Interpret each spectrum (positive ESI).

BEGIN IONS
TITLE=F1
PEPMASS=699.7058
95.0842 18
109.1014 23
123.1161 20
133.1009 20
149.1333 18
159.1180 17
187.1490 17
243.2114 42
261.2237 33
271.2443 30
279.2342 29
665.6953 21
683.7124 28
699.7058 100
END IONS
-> Candidate ion formulas, none certain: C48H91O2+, score 0.84. The first would be C48H90O2 as [M+H]+. Under C48H91O2+: assigned ions: 279.2342 C18H31O2+, 271.2443 C20H31+, 261.2237 C18H29O+, 243.2114 C18H27+, 187.1490 C14H19+, 159.1180 C12H15+, 149.1333 C11H17+, 133.1009 C10H13+, 109.1014 C8H13+. RT = 16.9 min

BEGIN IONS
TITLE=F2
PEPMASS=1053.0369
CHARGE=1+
264.2713 8 C18H34N+
265.2748 2
280.3041 2
292.3024 10 C20H38N+
293.3033 2
760.7596 2 C50H98NO3+
1023.0246 4 C69H132NO3+
1024.0352 3 C69H133NO3+•
1035.0292 12 C70H132NO3+
1036.0265 12 C70H133NO3+•
1037.0314 6
1038.0286 3
1039.0475 3
1053.0376 100 C70H134NO4+ (precursor)
END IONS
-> Ion formula probably C70H134NO4+. Confidence 0.59. RT = 17.0 min.
Chance of each structure for C70H135NO5 [M+H-H2O]+: 0.30 CCCCCCCCC=CCCCCCCCCCC(=O)OCCCCCCCCCCCCCCCCCCCCCCCCCCCCCC(=O)NC(CO)C(O)C=CCCCCCCCCCCCCCCC | 0.70 not listed

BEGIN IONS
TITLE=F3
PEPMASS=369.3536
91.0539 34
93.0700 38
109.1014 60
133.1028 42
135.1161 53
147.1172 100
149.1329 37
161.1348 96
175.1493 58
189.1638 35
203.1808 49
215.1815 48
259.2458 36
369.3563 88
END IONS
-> Small ions: 149.1329 C11H17+, 147.1172 C11H15+, 109.1014 C8H13+, 93.0700 C7H9+, 91.0539 C7H7+. Possible markers: 91.0539 (benzyl or tropylium). RT = 16.9 min

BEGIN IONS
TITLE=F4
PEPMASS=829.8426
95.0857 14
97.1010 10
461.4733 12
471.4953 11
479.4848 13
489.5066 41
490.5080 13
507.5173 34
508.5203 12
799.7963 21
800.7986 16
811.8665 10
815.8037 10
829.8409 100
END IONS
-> Small ions: 97.1010 C7H13+, 95.0857 C7H11+. RT = 16.9 min

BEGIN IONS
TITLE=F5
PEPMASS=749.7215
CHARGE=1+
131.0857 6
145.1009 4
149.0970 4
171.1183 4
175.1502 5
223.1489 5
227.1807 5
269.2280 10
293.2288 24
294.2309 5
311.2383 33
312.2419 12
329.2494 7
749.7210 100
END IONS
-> Small ions: 171.1183 C13H15+, 149.0970 C10H13O+, 131.0857 C10H11+. RT = 16.9 min

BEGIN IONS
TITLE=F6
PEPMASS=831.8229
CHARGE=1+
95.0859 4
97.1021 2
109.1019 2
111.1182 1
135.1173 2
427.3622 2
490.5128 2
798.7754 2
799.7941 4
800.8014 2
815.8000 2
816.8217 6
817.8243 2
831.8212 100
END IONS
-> Mass differences fit CH4O to 799.7941. Small ions: 135.1173 C10H15+, 111.1182 C8H15+, 109.1019 C8H13+, 97.1021 C7H13+, 95.0859 C7H11+. RT = 17.0 min

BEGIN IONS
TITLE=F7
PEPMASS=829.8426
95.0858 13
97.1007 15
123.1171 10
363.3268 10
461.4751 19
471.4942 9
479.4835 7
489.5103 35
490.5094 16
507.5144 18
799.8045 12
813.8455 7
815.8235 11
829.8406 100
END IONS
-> Small ions: 123.1171 C9H15+, 97.1007 C7H13+, 95.0858 C7H11+. RT = 17.0 min

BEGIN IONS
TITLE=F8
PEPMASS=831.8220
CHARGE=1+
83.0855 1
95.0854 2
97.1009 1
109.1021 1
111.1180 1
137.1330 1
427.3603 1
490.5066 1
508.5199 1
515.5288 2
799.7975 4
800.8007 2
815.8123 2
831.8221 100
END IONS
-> Mass differences fit CH4O to 799.7975. Small ions: 137.1330 C10H17+, 111.1180 C8H15+, 109.1021 C8H13+, 97.1009 C7H13+, 95.0854 C7H11+, 83.0855 C6H11+. RT = 16.9 min

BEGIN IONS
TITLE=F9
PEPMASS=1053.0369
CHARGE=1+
264.2731 7
265.2739 1
280.3012 1 C19H38N+
292.3037 10
760.7666 2
1024.0345 2 C69H133NO3+•
1035.0250 9 C70H132NO3+
1035.9753 1
1036.0284 9 C70H133NO3+•
1036.0737 1
1037.0220 4 C70H132O4+•
1038.0388 2
1039.0125 3 C69H132NO4+
1053.0328 100 C70H134NO4+ (precursor)
END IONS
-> Ion formula probably C70H134NO4+. Confidence 0.59. RT = 17.0 min.
Chance of each structure for C70H135NO5 [M+H-H2O]+: 0.30 CCCCCCCCC=CCCCCCCCCCC(=O)OCCCCCCCCCCCCCCCCCCCCCCCCCCCCCC(=O)NC(CO)C(O)C=CCCCCCCCCCCCCCCC | 0.70 not listed

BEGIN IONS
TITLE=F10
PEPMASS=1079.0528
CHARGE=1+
264.2713 3 C18H34N+
280.3029 4
292.3011 16 C20H38N+
293.3044 2
694.6845 3
710.6721 2
769.7488 2 C52H97O3+
786.7753 2 C52H100NO3+
1050.0381 2
1061.0432 16 C72H134NO3+
1062.0457 12 C72H135NO3+•
1063.0490 6
1065.0251 2
1079.0536 100 C72H136NO4+ (precursor)
END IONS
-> Ion formula probably C72H136NO4+. Confidence 0.59. RT = 17.0 min.
Chance of each structure for C72H137NO5 [M+H-H2O]+: 0.19 CCCCCCCCC=CCCCCCCCCCC(=O)OCCCCCCCCCCCCCCC=CCCCCCCCCCCCCCCCC(=O)NC(CO)C(O)C=CCCCCCCCCCCCCCCC | 0.81 not listed

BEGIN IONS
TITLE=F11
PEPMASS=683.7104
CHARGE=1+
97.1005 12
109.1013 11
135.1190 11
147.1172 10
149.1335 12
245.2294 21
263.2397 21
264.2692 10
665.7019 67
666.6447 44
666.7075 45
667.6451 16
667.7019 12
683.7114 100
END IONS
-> Small ions: 149.1335 C11H17+, 147.1172 C11H15+, 109.1013 C8H13+, 97.1005 C7H13+. RT = 17.0 min

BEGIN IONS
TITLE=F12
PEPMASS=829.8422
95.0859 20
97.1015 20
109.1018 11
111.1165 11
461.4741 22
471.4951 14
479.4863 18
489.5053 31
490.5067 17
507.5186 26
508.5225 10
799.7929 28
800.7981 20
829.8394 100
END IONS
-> Small ions: 111.1165 C8H15+, 109.1018 C8H13+, 97.1015 C7H13+, 95.0859 C7H11+. RT = 17.0 min

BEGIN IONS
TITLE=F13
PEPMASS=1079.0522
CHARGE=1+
264.2683 4 C18H34N+
280.3049 3
292.3016 16 C20H38N+
293.3057 3
666.6443 6 C42H84NO4+
694.6768 6 C44H88NO4+
1049.0408 4 C71H134NO3+
1050.0452 3 C71H135NO3+•
1061.0410 19 C72H134NO3+
1062.0427 17 C72H135NO3+•
1063.0425 13
1064.0291 4 C71H133NO4+•
1065.0360 3 C71H134NO4+
1079.0526 100 C72H136NO4+ (precursor)
END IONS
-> Ion formula probably C72H136NO4+. Confidence 0.59. RT = 16.9 min.
Chance of each structure for C72H137NO5 [M+H-H2O]+: 0.19 CCCCCCCCC=CCCCCCCCCCC(=O)OCCCCCCCCCCCCCCC=CCCCCCCCCCCCCCCCC(=O)NC(CO)C(O)C=CCCCCCCCCCCCCCCC | 0.81 not listed

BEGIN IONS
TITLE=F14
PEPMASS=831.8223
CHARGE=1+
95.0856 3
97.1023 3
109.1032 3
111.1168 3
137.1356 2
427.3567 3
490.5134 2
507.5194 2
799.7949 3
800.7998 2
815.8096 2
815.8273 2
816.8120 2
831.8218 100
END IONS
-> Mass differences fit CH4O to 799.7949. Small ions: 111.1168 C8H15+, 97.1023 C7H13+, 95.0856 C7H11+. RT = 17.0 min

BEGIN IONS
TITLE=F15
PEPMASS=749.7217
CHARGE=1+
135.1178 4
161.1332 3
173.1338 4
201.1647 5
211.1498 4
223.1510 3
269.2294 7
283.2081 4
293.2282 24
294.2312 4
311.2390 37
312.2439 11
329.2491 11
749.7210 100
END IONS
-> Small ions: 173.1338 C13H17+, 161.1332 C12H17+, 135.1178 C10H15+. RT = 17.0 min

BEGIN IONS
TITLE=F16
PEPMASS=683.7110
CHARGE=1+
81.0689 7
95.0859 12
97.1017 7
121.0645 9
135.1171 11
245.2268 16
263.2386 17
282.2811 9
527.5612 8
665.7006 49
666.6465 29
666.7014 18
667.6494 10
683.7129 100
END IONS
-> Mass differences fit H2O to 665.7006. Small ions: 135.1171 C10H15+, 97.1017 C7H13+, 95.0859 C7H11+. RT = 16.9 min

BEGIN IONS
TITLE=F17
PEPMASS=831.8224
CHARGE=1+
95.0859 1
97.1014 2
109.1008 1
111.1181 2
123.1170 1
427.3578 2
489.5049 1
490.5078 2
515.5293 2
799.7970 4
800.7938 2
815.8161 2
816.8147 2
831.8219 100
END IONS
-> Mass differences fit CH4O to 799.7970. Small ions: 123.1170 C9H15+, 111.1181 C8H15+, 109.1008 C8H13+, 97.1014 C7H13+, 95.0859 C7H11+. RT = 16.9 min
